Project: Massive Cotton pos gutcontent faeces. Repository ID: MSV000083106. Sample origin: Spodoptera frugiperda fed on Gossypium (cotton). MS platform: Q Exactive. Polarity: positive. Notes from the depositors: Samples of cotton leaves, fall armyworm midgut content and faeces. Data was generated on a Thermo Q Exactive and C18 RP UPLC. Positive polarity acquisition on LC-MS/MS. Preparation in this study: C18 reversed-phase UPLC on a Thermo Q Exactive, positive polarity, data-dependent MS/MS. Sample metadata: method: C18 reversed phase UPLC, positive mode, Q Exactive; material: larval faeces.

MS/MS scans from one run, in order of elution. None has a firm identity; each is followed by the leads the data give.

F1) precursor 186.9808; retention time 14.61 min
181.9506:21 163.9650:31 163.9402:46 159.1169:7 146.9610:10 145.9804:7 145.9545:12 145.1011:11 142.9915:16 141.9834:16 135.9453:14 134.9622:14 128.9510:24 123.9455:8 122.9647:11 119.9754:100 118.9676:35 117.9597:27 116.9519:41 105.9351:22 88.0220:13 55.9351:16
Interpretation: Likely inorganic or metal-containing ion. (p = 0.80)

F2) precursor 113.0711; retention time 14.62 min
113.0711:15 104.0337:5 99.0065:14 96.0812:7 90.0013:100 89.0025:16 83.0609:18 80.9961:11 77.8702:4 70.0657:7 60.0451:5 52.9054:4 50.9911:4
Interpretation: Tentative composition C5H9N2O+. The call may need more than this one scan. Some main peaks are unassigned, so the spectrum may be mixed.

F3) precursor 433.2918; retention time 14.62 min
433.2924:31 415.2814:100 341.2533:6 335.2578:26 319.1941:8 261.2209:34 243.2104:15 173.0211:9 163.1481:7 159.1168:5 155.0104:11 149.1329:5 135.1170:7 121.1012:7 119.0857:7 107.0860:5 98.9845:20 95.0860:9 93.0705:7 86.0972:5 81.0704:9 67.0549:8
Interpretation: Tentative composition C24H42NaO5+. This ion alone may not settle the call. (p = 0.58).
Peak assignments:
  67.0549 C5H7+
  81.0704 C6H9+
  93.0705 C7H9+
  95.0860 C7H11+
  107.0860 C8H11+
  119.0857 C9H11+
  121.1012 C9H13+
  135.1170 C10H15+
  149.1329 C11H17+
  159.1168 C12H15+
  163.1481 C12H19+
  243.2104 C18H27+ (C6H15NaO5 lost)
  415.2814 C24H40NaO4+ (H2O lost)
  433.2924 C24H42NaO5+ precursor

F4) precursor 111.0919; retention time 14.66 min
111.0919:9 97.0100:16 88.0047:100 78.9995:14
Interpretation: Tentative composition C6H11N2+. The call may need more than this one scan. Some main peaks are unassigned, so the spectrum may be mixed.

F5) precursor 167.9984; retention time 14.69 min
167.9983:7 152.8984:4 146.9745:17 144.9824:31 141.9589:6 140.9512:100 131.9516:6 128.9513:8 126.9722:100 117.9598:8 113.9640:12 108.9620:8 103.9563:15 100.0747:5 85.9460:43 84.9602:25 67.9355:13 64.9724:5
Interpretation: Likely inorganic or metal-containing ion. (p = 0.80)

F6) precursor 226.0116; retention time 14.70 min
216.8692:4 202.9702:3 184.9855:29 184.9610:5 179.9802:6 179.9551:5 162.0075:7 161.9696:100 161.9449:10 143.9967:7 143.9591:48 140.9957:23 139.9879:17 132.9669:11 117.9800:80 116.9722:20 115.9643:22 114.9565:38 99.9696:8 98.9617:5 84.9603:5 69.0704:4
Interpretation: Likely inorganic or metal-containing ion. (p = 0.80)

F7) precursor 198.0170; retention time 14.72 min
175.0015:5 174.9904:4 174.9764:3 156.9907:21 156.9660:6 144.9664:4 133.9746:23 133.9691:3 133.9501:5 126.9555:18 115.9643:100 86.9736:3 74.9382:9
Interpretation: Likely inorganic or metal-containing ion. (p = 0.80)

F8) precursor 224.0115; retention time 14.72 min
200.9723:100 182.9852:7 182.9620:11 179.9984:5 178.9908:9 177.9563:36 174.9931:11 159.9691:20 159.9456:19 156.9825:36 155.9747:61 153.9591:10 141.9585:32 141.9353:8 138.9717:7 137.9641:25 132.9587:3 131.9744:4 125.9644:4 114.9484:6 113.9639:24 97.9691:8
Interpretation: Likely inorganic or metal-containing ion. (p = 0.80)

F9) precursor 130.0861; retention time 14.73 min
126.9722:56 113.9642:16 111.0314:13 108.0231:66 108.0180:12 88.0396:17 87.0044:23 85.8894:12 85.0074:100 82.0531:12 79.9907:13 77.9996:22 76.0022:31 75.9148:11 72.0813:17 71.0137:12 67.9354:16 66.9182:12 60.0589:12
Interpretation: Ion formula C6H12NO2+; adduct and structure open. Some main peaks are unassigned, so the spectrum may be mixed.

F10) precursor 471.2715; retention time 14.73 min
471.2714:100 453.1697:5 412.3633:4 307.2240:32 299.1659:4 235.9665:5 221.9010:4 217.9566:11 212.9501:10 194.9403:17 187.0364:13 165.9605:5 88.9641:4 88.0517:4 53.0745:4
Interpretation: Tentative composition C26H40NaO6+.

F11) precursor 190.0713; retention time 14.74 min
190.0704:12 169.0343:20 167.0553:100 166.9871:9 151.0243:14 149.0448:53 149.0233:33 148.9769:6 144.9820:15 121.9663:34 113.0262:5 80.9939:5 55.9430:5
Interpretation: Likely siloxane background ion. (p = 0.95)

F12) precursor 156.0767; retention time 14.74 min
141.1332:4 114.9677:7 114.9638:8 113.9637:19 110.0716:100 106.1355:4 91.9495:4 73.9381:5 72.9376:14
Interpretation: Likely histidine, NC(Cc1c[nH]cn1)C(=O)O (C6H9N3O2, [M+H]+). (p = 0.87).
Peak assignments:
  110.0716 C5H8N3+ histidine immonium
Chance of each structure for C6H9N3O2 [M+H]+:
  histidine, NC(Cc1c[nH]cn1)C(=O)O 0.87
  other 0.13

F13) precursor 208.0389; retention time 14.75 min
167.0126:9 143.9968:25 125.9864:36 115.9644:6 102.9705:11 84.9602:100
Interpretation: Probably not a sample metabolite as such: calcium adduct ion, CaC7H10N3O2+. (p = 0.80)

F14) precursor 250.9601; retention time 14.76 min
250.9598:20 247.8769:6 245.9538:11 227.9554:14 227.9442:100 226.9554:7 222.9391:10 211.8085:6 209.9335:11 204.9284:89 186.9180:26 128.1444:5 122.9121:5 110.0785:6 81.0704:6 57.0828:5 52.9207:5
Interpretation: Likely inorganic or metal-containing ion. (p = 0.80)

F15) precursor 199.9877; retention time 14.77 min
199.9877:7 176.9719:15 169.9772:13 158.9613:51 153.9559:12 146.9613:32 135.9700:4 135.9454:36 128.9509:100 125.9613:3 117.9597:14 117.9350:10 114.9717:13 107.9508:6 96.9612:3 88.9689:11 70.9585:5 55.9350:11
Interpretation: Likely inorganic or metal-containing ion. (p = 0.80)

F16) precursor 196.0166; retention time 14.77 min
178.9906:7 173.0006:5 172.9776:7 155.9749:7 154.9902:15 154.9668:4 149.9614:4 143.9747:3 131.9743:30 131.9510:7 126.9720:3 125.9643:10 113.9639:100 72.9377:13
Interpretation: Likely inorganic or metal-containing ion. (p = 0.80)

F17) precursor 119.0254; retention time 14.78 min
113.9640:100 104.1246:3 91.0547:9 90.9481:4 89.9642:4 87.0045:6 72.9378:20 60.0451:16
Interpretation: Likely inorganic or metal-containing ion. (p = 0.80)

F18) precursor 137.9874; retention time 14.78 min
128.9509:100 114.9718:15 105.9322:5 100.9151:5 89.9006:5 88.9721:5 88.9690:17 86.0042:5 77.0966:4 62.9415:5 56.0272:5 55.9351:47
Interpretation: Likely inorganic or metal-containing ion. (p = 0.80)

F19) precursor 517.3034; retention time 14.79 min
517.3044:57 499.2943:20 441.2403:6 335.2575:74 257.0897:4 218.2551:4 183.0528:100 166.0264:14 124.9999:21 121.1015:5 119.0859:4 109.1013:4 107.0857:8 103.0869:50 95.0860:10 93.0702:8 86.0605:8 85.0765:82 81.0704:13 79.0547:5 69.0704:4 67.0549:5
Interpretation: Tentative composition C25H46N2O7P+. Class: Glycerophospholipids. (p = 0.73).
Peak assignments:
  67.0549 C5H7+
  69.0704 C5H9+
  79.0547 C6H7+
  81.0704 C6H9+
  85.0765 C4H9N2+
  86.0605 C4H8NO+
  93.0702 C7H9+
  95.0860 C7H11+
  103.0869 C4H11N2O+
  107.0857 C8H11+
  109.1013 C8H13+
  119.0859 C9H11+
  121.1015 C9H13+
  124.9999 C2H6O4P+
  166.0264 C4H9NO4P+
  183.0528 C4H12N2O4P+
  257.0897 C7H18N2O6P+
  441.2403 C23H38O6P+ (C2H8N2O lost)
  499.2943 C25H44N2O6P+ (H2O lost)
  517.3044 C25H46N2O7P+ precursor

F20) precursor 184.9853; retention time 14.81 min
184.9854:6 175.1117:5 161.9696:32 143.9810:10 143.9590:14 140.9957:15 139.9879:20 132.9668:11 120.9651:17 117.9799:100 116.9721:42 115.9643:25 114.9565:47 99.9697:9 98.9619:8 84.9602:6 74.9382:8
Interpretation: Likely inorganic or metal-containing ion. (p = 0.80)

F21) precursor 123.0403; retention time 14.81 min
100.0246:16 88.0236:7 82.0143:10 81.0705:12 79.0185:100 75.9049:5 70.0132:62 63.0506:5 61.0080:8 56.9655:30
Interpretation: Probably not a sample metabolite as such: magnesium adduct ion, MgC4H7N2O+. (p = 0.75)

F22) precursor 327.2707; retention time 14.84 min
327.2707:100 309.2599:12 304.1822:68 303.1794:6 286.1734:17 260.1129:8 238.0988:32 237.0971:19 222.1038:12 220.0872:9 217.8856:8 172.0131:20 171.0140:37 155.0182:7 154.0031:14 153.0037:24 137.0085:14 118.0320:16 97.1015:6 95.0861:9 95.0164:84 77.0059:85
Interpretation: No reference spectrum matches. No confident formula. Small ions: 97.1015 C7H13+, 95.0861 C7H11+.
